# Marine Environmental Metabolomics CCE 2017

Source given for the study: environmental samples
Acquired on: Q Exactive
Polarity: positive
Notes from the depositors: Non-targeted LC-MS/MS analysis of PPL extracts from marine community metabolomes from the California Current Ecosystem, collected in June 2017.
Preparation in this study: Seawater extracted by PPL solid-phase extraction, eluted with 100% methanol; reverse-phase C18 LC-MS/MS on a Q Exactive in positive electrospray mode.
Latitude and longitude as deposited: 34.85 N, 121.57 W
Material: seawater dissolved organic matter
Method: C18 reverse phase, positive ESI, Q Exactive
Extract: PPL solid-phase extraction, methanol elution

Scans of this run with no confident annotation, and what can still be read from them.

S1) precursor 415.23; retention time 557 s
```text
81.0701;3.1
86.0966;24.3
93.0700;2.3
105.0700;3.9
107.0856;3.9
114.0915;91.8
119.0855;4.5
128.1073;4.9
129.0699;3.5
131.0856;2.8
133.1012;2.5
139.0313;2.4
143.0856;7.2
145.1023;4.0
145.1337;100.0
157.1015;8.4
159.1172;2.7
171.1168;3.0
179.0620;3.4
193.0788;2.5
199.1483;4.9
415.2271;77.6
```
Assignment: Fragments with one fitting formula: 157.1015 C12H13+, 145.1337 C7H17N2O+, 143.0856 C11H11+, 114.0915 C6H12NO+, 86.0966 C5H12N+. Often a marker: 86.0966 (leucine or isoleucine immonium); isomers are possible.

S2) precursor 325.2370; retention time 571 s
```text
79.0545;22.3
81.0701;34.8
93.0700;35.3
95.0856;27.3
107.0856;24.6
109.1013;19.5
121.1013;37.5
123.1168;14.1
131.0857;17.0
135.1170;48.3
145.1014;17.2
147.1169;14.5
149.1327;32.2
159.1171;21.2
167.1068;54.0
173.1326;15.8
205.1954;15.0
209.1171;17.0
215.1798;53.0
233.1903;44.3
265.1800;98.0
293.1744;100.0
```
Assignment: Fragments with one fitting formula: 167.1068 C10H15O2+, 149.1327 C11H17+, 147.1169 C11H15+, 135.1170 C10H15+, 123.1168 C9H15+, 121.1013 C9H13+, 109.1013 C8H13+, 107.0856 C8H11+, 95.0856 C7H11+, 93.0700 C7H9+, 81.0701 C6H9+, 79.0545 C6H7+.

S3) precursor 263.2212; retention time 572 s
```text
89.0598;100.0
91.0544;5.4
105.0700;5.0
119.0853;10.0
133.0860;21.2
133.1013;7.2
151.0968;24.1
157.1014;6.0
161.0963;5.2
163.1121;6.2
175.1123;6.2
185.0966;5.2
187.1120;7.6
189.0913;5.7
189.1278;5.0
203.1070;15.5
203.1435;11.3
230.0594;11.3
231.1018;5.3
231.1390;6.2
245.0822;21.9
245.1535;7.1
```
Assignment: Fragments with one fitting formula: 151.0968 C6H15O4+, 133.0860 C6H13O3+, 89.0598 C4H9O2+. Often a marker: 133.0860 (polyethylene glycol unit), 89.0598 (polyethylene glycol unit); isomers are possible.

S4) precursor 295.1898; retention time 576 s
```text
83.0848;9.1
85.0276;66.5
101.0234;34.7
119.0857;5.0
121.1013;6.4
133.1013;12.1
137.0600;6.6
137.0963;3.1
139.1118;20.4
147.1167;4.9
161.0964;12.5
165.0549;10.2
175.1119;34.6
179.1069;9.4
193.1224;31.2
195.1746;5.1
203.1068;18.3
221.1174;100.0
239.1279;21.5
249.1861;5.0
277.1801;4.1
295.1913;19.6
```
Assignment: Fragments with one fitting formula: 139.1118 C9H15O+, 137.0600 C8H9O2+, 133.1013 C10H13+, 121.1013 C9H13+, 101.0234 C4H5O3+.

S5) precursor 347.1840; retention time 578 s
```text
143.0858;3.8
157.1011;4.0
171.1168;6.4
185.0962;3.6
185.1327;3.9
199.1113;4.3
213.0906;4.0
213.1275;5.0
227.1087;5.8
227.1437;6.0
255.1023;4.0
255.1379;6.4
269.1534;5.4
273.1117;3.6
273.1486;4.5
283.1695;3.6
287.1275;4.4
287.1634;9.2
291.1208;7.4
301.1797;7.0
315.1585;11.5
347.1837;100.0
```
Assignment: Fragments with one fitting formula: 171.1168 C13H15+, 157.1011 C12H13+, 143.0858 C11H11+.

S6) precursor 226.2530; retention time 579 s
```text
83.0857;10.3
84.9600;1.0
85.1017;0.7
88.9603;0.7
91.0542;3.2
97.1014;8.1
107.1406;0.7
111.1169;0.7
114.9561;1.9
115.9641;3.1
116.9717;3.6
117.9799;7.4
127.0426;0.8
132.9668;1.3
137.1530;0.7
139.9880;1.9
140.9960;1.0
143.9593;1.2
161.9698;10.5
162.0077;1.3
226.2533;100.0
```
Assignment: Fragments with one fitting formula: 111.1169 C8H15+, 97.1014 C7H13+, 85.1017 C6H13+, 83.0857 C6H11+.

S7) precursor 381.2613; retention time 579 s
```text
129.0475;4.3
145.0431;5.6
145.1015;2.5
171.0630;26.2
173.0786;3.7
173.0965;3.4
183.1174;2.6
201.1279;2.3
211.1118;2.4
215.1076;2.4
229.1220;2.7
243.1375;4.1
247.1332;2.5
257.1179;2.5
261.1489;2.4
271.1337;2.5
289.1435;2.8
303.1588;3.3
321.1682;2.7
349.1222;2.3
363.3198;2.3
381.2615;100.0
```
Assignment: Fragments with one fitting formula: 145.1015 C11H13+.

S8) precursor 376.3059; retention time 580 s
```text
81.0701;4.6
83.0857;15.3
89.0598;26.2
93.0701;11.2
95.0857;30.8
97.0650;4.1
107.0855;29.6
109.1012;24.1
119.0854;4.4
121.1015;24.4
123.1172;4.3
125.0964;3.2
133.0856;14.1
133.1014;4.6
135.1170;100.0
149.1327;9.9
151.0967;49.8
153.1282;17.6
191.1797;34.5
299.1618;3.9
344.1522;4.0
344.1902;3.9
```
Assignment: Fragments with one fitting formula: 151.0967 C6H15O4+, 149.1327 C11H17+, 135.1170 C10H15+, 133.0856 C6H13O3+, 121.1015 C9H13+, 109.1012 C8H13+, 107.0855 C8H11+, 95.0857 C7H11+, 93.0701 C7H9+, 89.0598 C4H9O2+, 83.0857 C6H11+. Often a marker: 89.0598 (polyethylene glycol unit); isomers are possible.
